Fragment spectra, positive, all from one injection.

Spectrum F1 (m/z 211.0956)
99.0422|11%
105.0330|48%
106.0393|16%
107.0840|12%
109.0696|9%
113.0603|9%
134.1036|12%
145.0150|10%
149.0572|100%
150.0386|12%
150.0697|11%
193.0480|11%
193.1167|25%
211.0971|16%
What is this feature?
Best ion formula, uncertain: C11H15O4+. This scan alone may not settle the call. Some main peaks are unassigned, so the spectrum may be mixed. It comes off at 4.1 min.

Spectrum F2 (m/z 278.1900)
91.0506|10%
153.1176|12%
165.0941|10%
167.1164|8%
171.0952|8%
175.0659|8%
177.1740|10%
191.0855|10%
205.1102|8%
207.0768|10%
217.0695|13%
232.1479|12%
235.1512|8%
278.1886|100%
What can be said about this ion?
Best ion formula, uncertain: C20H24N+. This scan alone may not settle the call. It comes off at 4.2 min.

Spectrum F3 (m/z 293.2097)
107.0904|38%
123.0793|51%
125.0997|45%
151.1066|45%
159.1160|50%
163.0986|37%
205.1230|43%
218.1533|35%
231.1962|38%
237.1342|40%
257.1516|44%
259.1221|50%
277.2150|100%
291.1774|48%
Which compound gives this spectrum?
Ranked ion formulas (unconfirmed): C18H29O3+ (33% of fragment height). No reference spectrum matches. It comes off at 4.4 min.

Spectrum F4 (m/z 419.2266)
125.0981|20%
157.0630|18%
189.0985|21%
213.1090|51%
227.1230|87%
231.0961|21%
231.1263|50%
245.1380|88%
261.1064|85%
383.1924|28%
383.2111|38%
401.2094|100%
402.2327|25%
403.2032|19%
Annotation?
Best ion formula, uncertain: C20H35O9+. This scan alone may not settle the call. Some main peaks are unassigned, so the spectrum may be mixed. It comes off at 4.1 min.

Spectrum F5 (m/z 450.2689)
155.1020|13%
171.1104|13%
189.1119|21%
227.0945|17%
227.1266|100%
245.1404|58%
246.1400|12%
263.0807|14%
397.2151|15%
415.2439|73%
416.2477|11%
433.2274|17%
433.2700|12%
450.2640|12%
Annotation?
Best ion formula, uncertain: C21H40NO9+. It comes off at 4.3 min.
Peaks:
189.1119 C9H17O4+
227.1266 C12H19O4+
245.1404 C12H21O5+

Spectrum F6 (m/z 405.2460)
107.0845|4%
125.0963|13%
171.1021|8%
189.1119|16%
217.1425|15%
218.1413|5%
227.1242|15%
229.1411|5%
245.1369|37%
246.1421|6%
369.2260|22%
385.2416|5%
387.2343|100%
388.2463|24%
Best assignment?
Best ion formula, uncertain: C20H37O8+. It comes off at 4.2 min.
Peaks:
107.0845 C8H11+
125.0963 C8H13O+
171.1021 C9H15O3+
189.1119 C9H17O4+
217.1425 C11H21O4+ (loss of C9H16O4)
229.1411 C12H21O4+ (loss of C8H16O4)
245.1369 C12H21O5+ (loss of C8H16O3)
369.2260 C20H33O6+ (loss of 2 H2O)
387.2343 C20H35O7+ (loss of H2O)

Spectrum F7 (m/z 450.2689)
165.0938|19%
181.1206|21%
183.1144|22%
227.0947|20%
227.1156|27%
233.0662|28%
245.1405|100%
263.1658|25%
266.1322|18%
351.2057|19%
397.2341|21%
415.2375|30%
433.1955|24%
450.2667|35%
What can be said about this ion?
Ion formula C21H40NO9+; adduct and structure open. This scan alone may not settle the call. It comes off at 4.3 min.

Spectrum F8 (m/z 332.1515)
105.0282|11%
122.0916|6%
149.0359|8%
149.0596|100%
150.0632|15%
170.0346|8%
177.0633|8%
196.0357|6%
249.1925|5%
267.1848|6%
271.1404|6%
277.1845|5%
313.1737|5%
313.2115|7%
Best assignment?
Ion formula C18H22NO5+; adduct and structure open. This scan alone may not settle the call. Confidence 0.95. It comes off at 4.3 min.
Peaks:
149.0596 C9H9O2+ (loss of C9H13NO3)
Candidates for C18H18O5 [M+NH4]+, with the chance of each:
Diethylene glycol dibenzoate, O=C(OCCOCCOC(=O)c1ccccc1)c1ccccc1 (0.30)
not listed (0.70)

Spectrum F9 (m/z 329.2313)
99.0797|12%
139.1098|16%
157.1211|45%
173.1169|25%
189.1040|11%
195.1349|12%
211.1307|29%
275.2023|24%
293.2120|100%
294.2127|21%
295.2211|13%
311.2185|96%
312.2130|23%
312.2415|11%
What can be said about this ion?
C18H33O5+; most likely C18H32O5 as [M+H]+. No structure assigned. Confidence 0.79. It comes off at 4.4 min.
Peaks:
99.0797 C6H11O+
157.1211 C9H17O2+ (loss of C9H16O3)
173.1169 C9H17O3+ (loss of C9H16O2)
211.1307 C12H19O3+ (loss of C6H14O2)
275.2023 C18H27O2+ (loss of 3 H2O)
293.2120 C18H29O3+ (loss of 2 H2O)
311.2185 C18H31O4+ (loss of H2O)

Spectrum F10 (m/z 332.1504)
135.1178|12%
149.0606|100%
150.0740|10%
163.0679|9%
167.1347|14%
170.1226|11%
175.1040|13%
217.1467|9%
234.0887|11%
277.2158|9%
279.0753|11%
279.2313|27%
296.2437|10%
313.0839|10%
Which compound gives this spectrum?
Ion formula C18H22NO5+; adduct and structure open. This scan alone may not settle the call. Confidence 0.96. It comes off at 4.3 min.
Peaks:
135.1178 C10H15+ (loss of C8H7NO5)
149.0606 C9H9O2+ (loss of C9H13NO3)
Candidates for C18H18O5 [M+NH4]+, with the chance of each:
Diethylene glycol dibenzoate, O=C(OCCOCCOC(=O)c1ccccc1)c1ccccc1 (0.30)
not listed (0.70)

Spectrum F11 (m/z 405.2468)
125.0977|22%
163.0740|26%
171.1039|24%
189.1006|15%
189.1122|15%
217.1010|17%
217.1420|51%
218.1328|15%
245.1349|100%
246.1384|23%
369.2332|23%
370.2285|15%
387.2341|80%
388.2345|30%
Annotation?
Ion formula C20H37O8+; adduct and structure open. This scan alone may not settle the call. Some main peaks are unassigned, so the spectrum may be mixed. It comes off at 4.1 min.

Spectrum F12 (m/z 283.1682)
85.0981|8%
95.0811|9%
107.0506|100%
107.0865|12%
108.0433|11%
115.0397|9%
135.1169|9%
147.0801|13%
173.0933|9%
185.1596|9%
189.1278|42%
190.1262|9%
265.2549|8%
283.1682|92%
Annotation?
Best ion formula, uncertain: C19H23O2+. Confidence 0.65. It comes off at 4.4 min.
Peaks:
107.0506 C7H7O+ (loss of C12H16O)
107.0865 C8H11+ (loss of C11H12O2)
135.1169 C10H15+ (loss of C9H8O2)
147.0801 C10H11O+ (loss of C9H12O)
189.1278 C13H17O+ (loss of C6H6O)
283.1682 C19H23O2+ precursor
Candidates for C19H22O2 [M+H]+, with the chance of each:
4-[1-(4-hydroxyphenyl)-4-methylcyclohexyl]phenol, CC1CCC(c2ccc(O)cc2)(c2ccc(O)cc2)CC1 (0.14)
4-[1-(4-hydroxyphenyl)-3-methylcyclohexyl]phenol, CC1CCCC(c2ccc(O)cc2)(c2ccc(O)cc2)C1 (0.11)
4-[cyclohexyl-(4-hydroxyphenyl)methyl]phenol, Oc1ccc(C(c2ccc(O)cc2)C2CCCCC2)cc1 (0.07)
not listed (0.68)

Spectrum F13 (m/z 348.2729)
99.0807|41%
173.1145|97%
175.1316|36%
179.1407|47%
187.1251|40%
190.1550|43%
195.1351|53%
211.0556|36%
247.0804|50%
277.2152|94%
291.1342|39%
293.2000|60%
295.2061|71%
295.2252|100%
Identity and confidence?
Best ion formula, uncertain: C18H38NO5+. Some main peaks are unassigned, so the spectrum may be mixed. It comes off at 4.2 min.

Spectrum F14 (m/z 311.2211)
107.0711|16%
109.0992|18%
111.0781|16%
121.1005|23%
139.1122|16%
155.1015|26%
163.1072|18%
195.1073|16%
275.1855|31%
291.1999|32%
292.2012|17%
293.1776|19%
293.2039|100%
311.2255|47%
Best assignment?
Ion formula C18H31O4+; adduct and structure open. This scan alone may not settle the call. Some main peaks are unassigned, so the spectrum may be mixed. It comes off at 4.4 min.

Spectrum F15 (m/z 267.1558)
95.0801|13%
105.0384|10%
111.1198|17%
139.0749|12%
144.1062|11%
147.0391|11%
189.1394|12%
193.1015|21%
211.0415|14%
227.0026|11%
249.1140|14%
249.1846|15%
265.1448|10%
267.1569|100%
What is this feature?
Best ion formula, uncertain: C15H23O4+. This scan alone may not settle the call. It comes off at 4.3 min.

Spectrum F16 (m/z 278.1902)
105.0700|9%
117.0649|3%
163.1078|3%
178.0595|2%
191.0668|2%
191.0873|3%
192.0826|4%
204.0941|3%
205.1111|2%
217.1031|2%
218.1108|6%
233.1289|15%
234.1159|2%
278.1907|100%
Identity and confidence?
Ion formula C20H24N+; adduct and structure open. It comes off at 4.1 min.

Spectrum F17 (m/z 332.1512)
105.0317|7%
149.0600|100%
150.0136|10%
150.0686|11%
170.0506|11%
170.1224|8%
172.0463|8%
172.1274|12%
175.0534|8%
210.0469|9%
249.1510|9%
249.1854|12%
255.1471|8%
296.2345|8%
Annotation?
Ion formula C18H22NO5+; adduct and structure open. This scan alone may not settle the call. Confidence 0.95. It comes off at 4.3 min.
Peaks:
149.0600 C9H9O2+ (loss of C9H13NO3)
Candidates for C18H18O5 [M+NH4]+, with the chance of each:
Diethylene glycol dibenzoate, O=C(OCCOCCOC(=O)c1ccccc1)c1ccccc1 (0.30)
not listed (0.70)

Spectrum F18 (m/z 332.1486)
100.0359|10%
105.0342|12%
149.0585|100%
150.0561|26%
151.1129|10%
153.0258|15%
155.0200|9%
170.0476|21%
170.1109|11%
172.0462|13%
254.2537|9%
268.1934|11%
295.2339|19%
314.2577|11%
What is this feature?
Best ion formula, uncertain: C18H22NO5+. Confidence 0.81. It comes off at 4.2 min.
Peaks:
105.0342 C7H5O+
149.0585 C9H9O2+ (loss of C9H13NO3)
150.0561 C8H8NO2+ (loss of C10H14O3)
151.1129 C10H15O+ (loss of C8H7NO4)
Candidates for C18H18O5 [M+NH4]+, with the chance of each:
Diethylene glycol dibenzoate, O=C(OCCOCCOC(=O)c1ccccc1)c1ccccc1 (0.20)
not listed (0.80)

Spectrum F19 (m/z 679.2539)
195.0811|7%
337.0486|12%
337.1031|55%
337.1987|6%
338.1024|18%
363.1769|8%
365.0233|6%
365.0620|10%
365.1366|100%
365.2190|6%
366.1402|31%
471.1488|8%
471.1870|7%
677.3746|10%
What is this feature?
Ranked ion formulas (unconfirmed): C28H43N2O17+ (89% of fragment height). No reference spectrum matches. It comes off at 4.3 min.

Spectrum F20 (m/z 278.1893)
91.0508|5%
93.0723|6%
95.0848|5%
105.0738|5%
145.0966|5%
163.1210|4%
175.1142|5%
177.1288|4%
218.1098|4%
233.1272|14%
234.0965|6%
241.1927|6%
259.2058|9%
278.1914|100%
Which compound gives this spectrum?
Ion formula C20H24N+; adduct and structure open. This scan alone may not settle the call. It comes off at 4.2 min.

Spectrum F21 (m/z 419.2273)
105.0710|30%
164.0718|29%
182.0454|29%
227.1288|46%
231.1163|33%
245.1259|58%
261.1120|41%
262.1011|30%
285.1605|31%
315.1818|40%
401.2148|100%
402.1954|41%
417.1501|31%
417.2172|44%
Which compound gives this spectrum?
Best ion formula, uncertain: C20H35O9+. This scan alone may not settle the call. It comes off at 4.1 min.

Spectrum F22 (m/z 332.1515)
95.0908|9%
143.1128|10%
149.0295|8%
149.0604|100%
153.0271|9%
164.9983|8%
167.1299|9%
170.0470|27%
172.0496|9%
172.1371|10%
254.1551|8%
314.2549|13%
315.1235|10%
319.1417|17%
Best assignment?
Best ion formula, uncertain: C18H22NO5+. This scan alone may not settle the call. Confidence 0.79. It comes off at 4.3 min.
Peaks:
149.0604 C9H9O2+ (loss of C9H13NO3)
254.1551 C17H20NO+ (loss of CH2O4)
315.1235 C18H19O5+ (loss of NH3)
Candidates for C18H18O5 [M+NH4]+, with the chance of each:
Diethylene glycol dibenzoate, O=C(OCCOCCOC(=O)c1ccccc1)c1ccccc1 (0.14)
not listed (0.86)

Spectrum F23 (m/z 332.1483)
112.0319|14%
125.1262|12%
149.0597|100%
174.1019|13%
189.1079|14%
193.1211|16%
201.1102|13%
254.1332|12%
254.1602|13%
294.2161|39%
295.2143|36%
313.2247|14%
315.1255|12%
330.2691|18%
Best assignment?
Best ion formula, uncertain: C18H22NO5+. Some main peaks are unassigned, so the spectrum may be mixed. It comes off at 4.4 min.

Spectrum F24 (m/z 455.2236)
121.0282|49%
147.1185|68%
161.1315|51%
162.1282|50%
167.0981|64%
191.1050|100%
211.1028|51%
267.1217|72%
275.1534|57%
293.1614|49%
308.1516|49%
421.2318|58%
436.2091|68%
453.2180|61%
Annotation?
Best ion formula, uncertain: C21H36NaO9+. This ion alone may not settle the call. It comes off at 4.3 min.

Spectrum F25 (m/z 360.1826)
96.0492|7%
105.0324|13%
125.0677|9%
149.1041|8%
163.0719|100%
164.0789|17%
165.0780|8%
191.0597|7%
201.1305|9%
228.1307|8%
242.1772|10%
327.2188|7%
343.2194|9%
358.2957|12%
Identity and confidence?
Ion formula C20H26NO5+; adduct and structure open. This scan alone may not settle the call. Some main peaks are unassigned, so the spectrum may be mixed. It comes off at 4.4 min.

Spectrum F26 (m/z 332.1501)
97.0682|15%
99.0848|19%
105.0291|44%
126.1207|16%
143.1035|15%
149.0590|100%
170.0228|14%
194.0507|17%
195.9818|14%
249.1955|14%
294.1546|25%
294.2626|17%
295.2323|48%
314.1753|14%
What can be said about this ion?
Best ion formula, uncertain: C18H22NO5+. This scan alone may not settle the call. Some main peaks are unassigned, so the spectrum may be mixed. It comes off at 4.4 min.

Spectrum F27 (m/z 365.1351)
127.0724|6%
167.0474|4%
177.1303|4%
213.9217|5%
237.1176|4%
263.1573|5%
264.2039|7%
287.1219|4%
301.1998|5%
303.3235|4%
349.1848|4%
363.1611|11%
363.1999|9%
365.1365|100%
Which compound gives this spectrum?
Best ion formula, uncertain: C20H22NaO5+. This ion alone may not settle the call. It comes off at 4.2 min.

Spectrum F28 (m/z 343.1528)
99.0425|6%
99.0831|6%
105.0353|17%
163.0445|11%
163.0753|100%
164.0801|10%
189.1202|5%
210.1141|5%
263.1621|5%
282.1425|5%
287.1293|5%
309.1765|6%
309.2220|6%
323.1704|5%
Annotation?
Likely Di(propylene glycol) dibenzoate, CC(COCC(C)OC(=O)c1ccccc1)OC(=O)c1ccccc1 or a close isomer (C20H22O5, [M+H]+). Confidence 0.75. It comes off at 4.2 min.
Peaks:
99.0425 C5H7O2+
105.0353 C7H5O+
163.0753 C10H11O2+ (loss of C10H12O3)
287.1293 C17H19O4+ (loss of C3H4O)
Candidates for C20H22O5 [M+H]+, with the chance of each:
Di(propylene glycol) dibenzoate, CC(COCC(C)OC(=O)c1ccccc1)OC(=O)c1ccccc1 (0.43)
3-(3-benzoyloxypropoxy)propyl benzoate, O=C(OCCCOCCCOC(=O)c1ccccc1)c1ccccc1 (0.05)
2-(2-benzoyloxypropoxy)propyl benzoate, CC(COC(=O)c1ccccc1)OCC(C)OC(=O)c1ccccc1 (0.04)
not listed (0.48)

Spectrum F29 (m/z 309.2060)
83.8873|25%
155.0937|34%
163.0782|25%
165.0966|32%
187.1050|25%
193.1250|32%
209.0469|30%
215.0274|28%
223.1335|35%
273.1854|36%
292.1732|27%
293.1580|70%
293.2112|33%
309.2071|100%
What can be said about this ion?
Best ion formula, uncertain: C18H29O4+. This scan alone may not settle the call. Some main peaks are unassigned, so the spectrum may be mixed. It comes off at 4.1 min.

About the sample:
Species: Homo sapiens
Acquired on: maXis
This injection: method: reverse phase C18, positive ESI, maXis II; treatment: decomposition of donor body outdoors; clinical group: deceased; material: skin swab; extract: 80% methanol
Title: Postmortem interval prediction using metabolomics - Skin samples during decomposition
